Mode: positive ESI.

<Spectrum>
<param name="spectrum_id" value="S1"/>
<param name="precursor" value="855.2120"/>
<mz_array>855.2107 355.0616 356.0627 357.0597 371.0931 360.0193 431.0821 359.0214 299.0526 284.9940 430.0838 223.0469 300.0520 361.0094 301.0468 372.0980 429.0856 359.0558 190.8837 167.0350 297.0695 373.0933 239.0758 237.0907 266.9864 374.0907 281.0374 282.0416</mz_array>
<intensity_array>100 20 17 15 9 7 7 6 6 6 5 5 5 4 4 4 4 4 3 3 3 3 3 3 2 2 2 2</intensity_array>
<assignment>"precursor" "" "" "C18H13O8+" "" "" "" "C11H12NaO12+" "C14H12NaO6+" "C3H9O15+" "" "" "" "C5H13O18+" "C17H10NaO4+" "" "C12H22NaO15+" "C21H11O6+" "" "" "" "" "C8H15O8+" "C16H13O2+" "" "C24H15NaO3+•" "" ""</assignment>
</Spectrum>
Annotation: Ion formula probably C42H40NaO18+. This scan alone may not settle the call. Confidence 0.78. Retention time: 7.7 min.

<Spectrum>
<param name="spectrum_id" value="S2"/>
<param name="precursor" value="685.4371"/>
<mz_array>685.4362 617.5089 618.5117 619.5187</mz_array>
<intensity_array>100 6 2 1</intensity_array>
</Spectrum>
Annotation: Ion formula C42H63NaO4P+; adduct and structure open. This ion alone may not settle the call. Retention time: 8.3 min.

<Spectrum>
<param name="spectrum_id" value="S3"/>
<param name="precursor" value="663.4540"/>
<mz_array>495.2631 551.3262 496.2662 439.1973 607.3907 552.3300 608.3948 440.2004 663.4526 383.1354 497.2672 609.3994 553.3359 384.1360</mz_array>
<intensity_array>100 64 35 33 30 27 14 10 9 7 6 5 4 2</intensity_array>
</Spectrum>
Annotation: Ion formula C42H64O4P+; adduct and structure open. This scan alone may not settle the call. Retention time: 8.4 min.

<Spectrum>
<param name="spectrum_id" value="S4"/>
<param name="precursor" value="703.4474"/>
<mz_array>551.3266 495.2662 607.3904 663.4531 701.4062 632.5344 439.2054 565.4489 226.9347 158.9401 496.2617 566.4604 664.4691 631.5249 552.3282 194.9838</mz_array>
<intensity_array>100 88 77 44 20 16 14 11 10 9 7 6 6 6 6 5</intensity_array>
<assignment>"" "C30H40O4P+" "" "" "" "" "" "" "" "" "" "" "" "" "" ""</assignment>
</Spectrum>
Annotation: Ion formula probably C42H65NaO5P+. Confidence 0.87. Retention time: 8.5 min.

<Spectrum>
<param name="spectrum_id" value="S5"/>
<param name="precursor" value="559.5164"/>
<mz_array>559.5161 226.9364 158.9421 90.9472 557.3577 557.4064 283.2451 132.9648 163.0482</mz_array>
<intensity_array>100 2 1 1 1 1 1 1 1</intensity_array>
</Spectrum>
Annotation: Reads as inorganic or metal-containing ion. This scan alone may not settle the call. Confidence 0.78. Retention time: 8.6 min.

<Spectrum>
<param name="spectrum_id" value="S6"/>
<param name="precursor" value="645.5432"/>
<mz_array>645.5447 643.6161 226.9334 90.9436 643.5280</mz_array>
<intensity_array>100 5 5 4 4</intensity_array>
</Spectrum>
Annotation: Reads as inorganic or metal-containing ion. Confidence 0.65. Retention time: 8.7 min.

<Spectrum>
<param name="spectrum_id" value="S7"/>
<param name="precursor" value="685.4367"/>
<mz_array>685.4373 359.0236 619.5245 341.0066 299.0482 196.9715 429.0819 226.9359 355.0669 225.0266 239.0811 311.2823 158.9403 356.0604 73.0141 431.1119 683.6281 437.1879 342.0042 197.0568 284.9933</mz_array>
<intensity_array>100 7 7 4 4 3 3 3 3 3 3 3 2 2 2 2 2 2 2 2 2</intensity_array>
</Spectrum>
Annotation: Ion formula C42H63NaO4P+; adduct and structure open. This ion alone may not settle the call. Retention time: 8.9 min.

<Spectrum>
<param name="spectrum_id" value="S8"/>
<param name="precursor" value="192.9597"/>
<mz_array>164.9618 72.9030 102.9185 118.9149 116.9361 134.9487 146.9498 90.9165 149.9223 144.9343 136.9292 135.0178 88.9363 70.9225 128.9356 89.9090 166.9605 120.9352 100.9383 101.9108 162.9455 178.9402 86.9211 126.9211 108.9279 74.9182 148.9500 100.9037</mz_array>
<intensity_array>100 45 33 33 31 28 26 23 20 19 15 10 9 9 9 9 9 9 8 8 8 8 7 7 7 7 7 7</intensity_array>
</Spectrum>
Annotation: Reads as inorganic or metal-containing ion. Confidence 0.80. Retention time: 9.5 min.

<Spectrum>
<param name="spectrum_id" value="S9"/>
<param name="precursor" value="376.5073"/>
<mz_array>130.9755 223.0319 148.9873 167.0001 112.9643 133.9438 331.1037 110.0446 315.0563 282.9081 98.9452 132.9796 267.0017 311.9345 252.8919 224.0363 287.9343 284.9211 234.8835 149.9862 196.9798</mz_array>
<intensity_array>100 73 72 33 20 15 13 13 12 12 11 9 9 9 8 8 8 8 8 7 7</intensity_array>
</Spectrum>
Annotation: Reads as inorganic or metal-containing ion. This scan alone may not settle the call. Confidence 0.78. Retention time: 9.5 min.

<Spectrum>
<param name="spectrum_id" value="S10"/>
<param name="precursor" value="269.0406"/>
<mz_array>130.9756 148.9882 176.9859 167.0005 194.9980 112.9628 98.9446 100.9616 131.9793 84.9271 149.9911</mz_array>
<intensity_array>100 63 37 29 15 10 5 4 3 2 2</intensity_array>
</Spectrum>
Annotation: Reads as inorganic or metal-containing ion. Confidence 0.80. Retention time: 9.5 min.

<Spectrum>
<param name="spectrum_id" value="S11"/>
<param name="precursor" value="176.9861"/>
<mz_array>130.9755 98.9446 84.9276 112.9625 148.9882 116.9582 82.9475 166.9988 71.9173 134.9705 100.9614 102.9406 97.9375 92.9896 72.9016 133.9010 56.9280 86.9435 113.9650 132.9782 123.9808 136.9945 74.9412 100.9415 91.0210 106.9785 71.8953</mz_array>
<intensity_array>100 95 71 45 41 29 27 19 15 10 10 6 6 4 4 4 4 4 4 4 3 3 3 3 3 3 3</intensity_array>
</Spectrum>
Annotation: Reads as inorganic or metal-containing ion. Confidence 0.80. Retention time: 9.6 min.

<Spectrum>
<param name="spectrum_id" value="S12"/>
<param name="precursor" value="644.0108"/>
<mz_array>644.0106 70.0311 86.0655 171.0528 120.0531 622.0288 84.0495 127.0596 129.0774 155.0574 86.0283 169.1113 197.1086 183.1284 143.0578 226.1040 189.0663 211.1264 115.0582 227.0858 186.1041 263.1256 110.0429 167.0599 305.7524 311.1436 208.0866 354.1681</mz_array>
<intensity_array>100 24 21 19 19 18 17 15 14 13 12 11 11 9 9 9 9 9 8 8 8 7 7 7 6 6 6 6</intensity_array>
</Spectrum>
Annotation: Reads as inorganic or metal-containing ion. This scan alone may not settle the call. Confidence 0.76. Retention time: 9.7 min.

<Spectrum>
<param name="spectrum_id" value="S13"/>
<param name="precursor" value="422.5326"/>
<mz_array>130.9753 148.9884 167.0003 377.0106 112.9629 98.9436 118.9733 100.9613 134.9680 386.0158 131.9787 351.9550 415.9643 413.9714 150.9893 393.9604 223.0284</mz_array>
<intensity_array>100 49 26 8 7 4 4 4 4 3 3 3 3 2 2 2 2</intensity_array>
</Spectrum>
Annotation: Reads as inorganic or metal-containing ion. Confidence 0.80. Retention time: 9.7 min.

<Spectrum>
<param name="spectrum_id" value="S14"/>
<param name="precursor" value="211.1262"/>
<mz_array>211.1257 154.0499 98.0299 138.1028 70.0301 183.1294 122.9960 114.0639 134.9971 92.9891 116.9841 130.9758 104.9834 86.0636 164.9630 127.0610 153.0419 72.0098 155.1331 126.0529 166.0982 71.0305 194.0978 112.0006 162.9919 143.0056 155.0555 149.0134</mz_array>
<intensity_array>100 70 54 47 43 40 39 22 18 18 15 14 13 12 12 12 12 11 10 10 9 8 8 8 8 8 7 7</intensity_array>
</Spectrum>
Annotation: No formula scored well. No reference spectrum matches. Retention time: 9.8 min.

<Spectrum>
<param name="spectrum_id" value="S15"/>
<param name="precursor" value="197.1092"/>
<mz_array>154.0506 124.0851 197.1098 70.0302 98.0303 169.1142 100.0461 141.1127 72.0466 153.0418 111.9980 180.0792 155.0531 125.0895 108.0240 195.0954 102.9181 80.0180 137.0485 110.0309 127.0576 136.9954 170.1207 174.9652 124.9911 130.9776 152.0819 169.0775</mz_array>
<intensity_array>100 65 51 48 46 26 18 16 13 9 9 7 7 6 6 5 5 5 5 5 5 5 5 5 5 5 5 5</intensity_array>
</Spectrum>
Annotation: Reads as inorganic or metal-containing ion. This scan alone may not settle the call. Confidence 0.78. Retention time: 9.8 min.

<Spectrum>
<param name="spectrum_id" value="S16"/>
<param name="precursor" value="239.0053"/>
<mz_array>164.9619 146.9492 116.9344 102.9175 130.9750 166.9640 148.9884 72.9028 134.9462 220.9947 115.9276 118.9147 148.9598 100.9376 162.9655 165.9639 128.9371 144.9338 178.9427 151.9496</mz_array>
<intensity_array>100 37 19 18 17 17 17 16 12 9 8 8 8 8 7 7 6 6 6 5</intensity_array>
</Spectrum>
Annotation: Reads as inorganic or metal-containing ion. Confidence 0.80. Retention time: 9.9 min.

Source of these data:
Source given for the study: Skin microbe isolates
Instrument: impact HD
Material: culture extract of skin isolate
Setting: human skin isolate
Extract: SPE HLB, 100% MeOH elution
Medium: TSB
Project: Human Skin Microbiome Isolates
